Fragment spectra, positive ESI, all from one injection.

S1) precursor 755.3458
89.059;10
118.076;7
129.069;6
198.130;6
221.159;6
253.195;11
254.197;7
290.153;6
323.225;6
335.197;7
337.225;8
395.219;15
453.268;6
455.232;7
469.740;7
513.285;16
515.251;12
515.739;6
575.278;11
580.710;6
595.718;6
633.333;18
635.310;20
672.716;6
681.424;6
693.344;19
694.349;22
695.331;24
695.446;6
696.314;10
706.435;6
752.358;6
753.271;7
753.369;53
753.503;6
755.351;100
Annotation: Neutral losses: C6H12O6 to 575.278. Small ions: 89.059 C4H9O2+. Possible markers: 89.059 (polyethylene glycol unit). No confident formula. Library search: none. RT 344 s.

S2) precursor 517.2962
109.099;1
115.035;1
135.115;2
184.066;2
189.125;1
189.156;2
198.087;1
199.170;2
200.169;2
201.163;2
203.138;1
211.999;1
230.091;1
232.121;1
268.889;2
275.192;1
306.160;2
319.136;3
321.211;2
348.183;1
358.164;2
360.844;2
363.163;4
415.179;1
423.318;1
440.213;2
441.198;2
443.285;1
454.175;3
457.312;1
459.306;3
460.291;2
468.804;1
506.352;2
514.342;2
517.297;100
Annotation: The ion is C24H46NaO10+. A better scan would help confirm this. RT 338 s.

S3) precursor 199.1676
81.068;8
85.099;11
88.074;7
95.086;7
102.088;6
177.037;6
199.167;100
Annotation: C12H23O2+; most likely C12H22O2 as [M+H]+. No structure assigned. A better scan would help confirm this. RT 335 s.
Chance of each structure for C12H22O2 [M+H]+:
3-Oxododecanal, CCCCCCCCCC(=O)CC=O 24%
2,6,8-trimethylnon-2-enoic acid, CC(=CCCC(C)CC(C)C)C(=O)O 3%
other 73%
Annotated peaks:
81.068 C6H9+
85.099 C6H13+
95.086 C7H11+
199.167 C12H23O2+ (precursor)

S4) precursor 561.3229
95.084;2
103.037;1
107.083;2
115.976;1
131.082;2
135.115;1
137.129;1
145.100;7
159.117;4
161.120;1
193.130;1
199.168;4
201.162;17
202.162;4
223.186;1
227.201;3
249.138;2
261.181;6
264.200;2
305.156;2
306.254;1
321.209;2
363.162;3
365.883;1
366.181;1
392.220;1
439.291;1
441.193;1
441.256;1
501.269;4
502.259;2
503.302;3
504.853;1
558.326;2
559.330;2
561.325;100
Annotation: [M+Na]+ of C26H50O11; best candidate, uncertain: CCCCCCCCCC(=O)OCCOCCOCCOCCOCCOCCOCCOCC(=O)O. A better scan would help confirm this. RT 338 s.
Chance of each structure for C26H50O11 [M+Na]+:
CCCCCCCCCC(=O)OCCOCCOCCOCCOCCOCCOCCOCC(=O)O 69%
other 31%
Annotated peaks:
103.037 C4H7O3+
145.100 C11H13+
159.117 C12H15+
199.168 C12H23O2+
201.162 C15H21+
561.325 C26H50NaO11+ (precursor)

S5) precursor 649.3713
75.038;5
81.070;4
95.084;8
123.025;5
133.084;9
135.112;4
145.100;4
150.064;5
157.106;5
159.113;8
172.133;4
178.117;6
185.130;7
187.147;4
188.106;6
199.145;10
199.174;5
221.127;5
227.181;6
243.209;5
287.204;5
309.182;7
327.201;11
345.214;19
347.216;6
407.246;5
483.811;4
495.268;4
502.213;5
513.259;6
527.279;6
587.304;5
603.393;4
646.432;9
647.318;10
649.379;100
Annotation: Small ions: 145.100 C11H13+, 81.070 C6H9+. No confident formula. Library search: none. RT 341 s.

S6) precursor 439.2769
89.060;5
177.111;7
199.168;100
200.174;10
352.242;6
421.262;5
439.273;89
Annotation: Best ion formula, uncertain: C21H40N2NaO6+. Another ion of the same compound would help confirm this. RT 338 s.
Annotated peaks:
199.168 C12H23O2+
421.262 C21H38N2NaO5+ (loss of H2O)
439.273 C21H40N2NaO6+ (precursor)

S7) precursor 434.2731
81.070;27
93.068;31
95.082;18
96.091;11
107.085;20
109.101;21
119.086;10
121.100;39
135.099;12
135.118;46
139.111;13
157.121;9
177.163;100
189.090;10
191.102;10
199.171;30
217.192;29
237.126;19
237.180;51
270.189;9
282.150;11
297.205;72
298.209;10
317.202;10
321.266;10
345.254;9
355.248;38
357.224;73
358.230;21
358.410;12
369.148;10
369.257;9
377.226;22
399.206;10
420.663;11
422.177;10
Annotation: Best ion formula, uncertain: C21H40NO8+. RT 341 s.
Annotated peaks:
81.070 C6H9+
93.068 C7H9+
107.085 C8H11+
109.101 C8H13+
119.086 C9H11+
121.100 C9H13+
135.099 C6H15O3+
139.111 C9H15O+
157.121 C9H17O2+
177.163 C13H21+
189.090 C12H13O2+
217.192 C16H25+
237.126 C17H17O+
237.180 C15H25O2+
282.150 C11H24NO7+
297.205 C17H29O4+
355.248 C20H35O5+ (loss of CH5NO3)
357.224 C19H33O6+ (loss of C2H7NO2)

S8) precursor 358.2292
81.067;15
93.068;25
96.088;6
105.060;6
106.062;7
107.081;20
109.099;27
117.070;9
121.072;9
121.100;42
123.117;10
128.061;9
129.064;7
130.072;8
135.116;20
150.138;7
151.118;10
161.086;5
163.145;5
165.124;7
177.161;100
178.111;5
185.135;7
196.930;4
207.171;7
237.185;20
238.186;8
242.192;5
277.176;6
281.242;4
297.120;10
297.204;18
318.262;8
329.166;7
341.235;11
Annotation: Small ions: 135.116 C10H15+, 123.117 C9H15+. No confident formula. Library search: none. RT 342 s.

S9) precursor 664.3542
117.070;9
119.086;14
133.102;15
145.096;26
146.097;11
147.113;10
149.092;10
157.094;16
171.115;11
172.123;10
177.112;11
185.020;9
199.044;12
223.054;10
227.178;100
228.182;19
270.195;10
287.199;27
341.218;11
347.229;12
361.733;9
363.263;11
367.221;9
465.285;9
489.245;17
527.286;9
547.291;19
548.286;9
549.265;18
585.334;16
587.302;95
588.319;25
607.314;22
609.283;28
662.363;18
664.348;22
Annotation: Best ion formula, uncertain: C31H54NO14+. Another ion of the same compound would help confirm this. RT 345 s.
Annotated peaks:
117.070 C9H9+
119.086 C9H11+
171.115 C13H15+
199.044 C5H11O8+
227.178 C17H23+
287.199 C19H27O2+
363.263 C26H35O+
489.245 C20H41O13+
547.291 C23H47O14+
549.265 C29H41O10+
587.302 C29H47O12+ (loss of C2H7NO2)
588.319 C25H50NO14+ (loss of C6H4)
664.348 C31H54NO14+ (precursor)

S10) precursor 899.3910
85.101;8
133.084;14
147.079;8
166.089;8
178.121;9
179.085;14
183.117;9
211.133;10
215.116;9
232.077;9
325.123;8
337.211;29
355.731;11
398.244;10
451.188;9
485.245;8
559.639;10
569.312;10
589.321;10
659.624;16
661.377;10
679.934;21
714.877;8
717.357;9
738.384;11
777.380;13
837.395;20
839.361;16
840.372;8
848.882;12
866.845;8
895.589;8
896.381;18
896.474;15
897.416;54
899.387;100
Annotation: Best ion formula, uncertain: C41H64NaO20+. A better scan would help confirm this. RT 341 s.

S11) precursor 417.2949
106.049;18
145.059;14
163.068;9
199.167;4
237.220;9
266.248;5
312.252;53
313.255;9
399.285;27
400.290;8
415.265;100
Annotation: C21H41N2O6+; most likely C21H40N2O6 as [M+H]+. No structure assigned. RT 337 s.
Chance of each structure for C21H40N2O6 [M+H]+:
CCCCCCCCCCCCCC(O)CC(=O)NCC(=O)NC(CO)C(=O)O (in silico) 17%
CC(C)CCCCCCCCCCC(O)CC(=O)NCC(=O)NC(CO)C(=O)O (in silico) 4%
other 79%
Annotated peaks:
106.049 C3H8NO3+
145.059 C5H9N2O3+
163.068 C5H11N2O4+
199.167 C12H23O2+
237.220 C16H29O+
266.248 C17H32NO+
312.252 C18H34NO3+
399.285 C21H39N2O5+ (loss of H2O)

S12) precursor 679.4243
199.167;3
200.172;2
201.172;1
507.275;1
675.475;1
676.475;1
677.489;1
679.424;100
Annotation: The ion is C32H64NaO13+. Another ion of the same compound would help confirm this. RT 337 s.

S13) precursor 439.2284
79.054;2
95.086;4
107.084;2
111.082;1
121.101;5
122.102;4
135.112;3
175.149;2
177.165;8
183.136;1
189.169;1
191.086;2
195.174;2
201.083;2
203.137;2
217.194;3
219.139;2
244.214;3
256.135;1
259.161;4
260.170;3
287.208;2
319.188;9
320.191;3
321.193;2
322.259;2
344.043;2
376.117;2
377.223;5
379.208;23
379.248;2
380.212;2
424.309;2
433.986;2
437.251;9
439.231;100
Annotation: The ion is C21H36NaO8+. A better scan would help confirm this. RT 345 s.
Annotated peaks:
79.054 C6H7+
95.086 C7H11+
107.084 C8H11+
121.101 C9H13+
183.136 C11H19O2+
195.174 C13H23O+
203.137 C12H20NaO+
217.194 C16H25+
377.223 C20H34NaO5+ (loss of CH2O3)
439.231 C21H36NaO8+ (precursor)

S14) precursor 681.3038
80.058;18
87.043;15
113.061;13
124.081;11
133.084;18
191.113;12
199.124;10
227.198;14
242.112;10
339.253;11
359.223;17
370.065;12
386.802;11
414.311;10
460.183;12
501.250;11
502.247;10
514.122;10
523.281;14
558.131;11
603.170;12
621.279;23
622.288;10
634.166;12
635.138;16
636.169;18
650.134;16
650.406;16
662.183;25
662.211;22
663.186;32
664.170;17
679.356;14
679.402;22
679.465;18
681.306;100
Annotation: Best ion formula, uncertain: C32H50NaO14+. A better scan would help confirm this. RT 343 s.

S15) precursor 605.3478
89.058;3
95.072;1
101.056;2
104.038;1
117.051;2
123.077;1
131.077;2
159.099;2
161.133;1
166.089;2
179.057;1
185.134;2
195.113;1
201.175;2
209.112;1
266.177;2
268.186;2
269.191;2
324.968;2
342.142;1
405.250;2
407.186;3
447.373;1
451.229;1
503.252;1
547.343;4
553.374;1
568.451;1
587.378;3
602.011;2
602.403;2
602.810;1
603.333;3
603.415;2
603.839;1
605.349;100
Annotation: The ion is C28H54NaO12+. A better scan would help confirm this. RT 338 s.

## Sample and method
Organism or sample type: Homo sapiens
MS platform: maXis
Study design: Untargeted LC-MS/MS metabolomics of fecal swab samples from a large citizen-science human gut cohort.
Material: feces
Extract: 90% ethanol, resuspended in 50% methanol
Clinical group: unhealthy (not otherwise specified)
Project: AmericanGut3K dataset
